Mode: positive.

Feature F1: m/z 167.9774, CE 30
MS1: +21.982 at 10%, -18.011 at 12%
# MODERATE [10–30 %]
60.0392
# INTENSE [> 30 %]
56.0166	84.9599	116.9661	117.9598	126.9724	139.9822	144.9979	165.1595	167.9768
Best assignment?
Likely inorganic or metal-containing ion. RT 1.4 min.

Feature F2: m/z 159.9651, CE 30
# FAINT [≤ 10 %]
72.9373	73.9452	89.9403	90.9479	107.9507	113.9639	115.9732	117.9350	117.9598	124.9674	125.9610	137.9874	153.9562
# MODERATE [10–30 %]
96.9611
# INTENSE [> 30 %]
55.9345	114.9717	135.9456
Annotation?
Likely inorganic or metal-containing ion. The spectrum may be mixed. RT 1.4 min.

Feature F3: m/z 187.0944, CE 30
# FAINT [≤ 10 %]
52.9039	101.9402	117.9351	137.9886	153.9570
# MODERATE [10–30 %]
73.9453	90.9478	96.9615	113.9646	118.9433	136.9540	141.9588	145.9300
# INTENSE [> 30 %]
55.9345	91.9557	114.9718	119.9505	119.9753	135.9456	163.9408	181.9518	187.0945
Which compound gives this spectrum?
Likely inorganic or metal-containing ion. The spectrum may be mixed. RT 1.4 min.

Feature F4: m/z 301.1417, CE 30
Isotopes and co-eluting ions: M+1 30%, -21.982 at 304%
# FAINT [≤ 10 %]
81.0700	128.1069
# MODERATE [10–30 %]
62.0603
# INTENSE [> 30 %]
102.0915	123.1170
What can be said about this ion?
Ion formula C16H22NaO4+; adduct and structure open. Another ion of the same compound would help confirm this. Much of the strong signal is not assigned to this ion. RT 1.4 min.

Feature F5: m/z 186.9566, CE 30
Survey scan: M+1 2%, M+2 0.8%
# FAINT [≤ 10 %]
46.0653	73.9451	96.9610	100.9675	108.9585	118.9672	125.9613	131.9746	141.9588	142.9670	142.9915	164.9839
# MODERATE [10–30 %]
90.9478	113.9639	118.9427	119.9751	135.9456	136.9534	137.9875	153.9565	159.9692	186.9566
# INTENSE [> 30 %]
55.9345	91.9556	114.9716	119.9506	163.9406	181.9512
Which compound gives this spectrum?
Likely inorganic or metal-containing ion. RT 1.4 min.

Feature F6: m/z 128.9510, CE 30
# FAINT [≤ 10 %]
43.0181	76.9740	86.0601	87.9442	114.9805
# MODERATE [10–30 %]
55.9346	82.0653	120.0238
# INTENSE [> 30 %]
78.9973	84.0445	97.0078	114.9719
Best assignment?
Best ion formula, uncertain: C2H3Cl2O2+. This spectrum alone may not be enough to confirm it. Much of the strong signal is not assigned to this ion. RT 1.4 min.

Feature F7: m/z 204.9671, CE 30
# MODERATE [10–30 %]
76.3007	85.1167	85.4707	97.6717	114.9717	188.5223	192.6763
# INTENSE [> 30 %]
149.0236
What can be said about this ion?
Likely inorganic or metal-containing ion. A better scan would help confirm this. The spectrum may be mixed. RT 1.4 min.

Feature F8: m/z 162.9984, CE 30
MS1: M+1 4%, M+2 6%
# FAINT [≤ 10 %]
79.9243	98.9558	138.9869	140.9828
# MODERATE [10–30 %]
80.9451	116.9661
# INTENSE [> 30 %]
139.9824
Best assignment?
Likely inorganic or metal-containing ion. RT 1.4 min.

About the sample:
Species: Chryseobacterium timonianum
Mass spectrometer: Thermo Orbitrap Exploris 120
Study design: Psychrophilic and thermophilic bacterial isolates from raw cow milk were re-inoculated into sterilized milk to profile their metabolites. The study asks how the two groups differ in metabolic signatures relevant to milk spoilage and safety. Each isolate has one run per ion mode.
Strain: isolate G5
Material: sterilized milk culture
Method: positive ion mode
Treatment: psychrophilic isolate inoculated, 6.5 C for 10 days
Group: psychrophile
Data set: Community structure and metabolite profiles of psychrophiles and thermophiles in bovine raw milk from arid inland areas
